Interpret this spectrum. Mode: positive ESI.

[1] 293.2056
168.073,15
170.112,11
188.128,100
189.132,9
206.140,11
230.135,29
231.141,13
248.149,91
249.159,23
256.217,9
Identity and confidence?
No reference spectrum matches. Candidate ion formulas, none certain: C13H29N2O5+ (score 0.22, explains 61%). Neutral losses: C2H7N to 248.149. RT = 145 s

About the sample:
Species: Homo sapiens
MS platform: maXis
Preparation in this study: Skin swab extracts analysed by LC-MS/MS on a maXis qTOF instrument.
Material: skin swab extract
Data set: skin swabs
Accession: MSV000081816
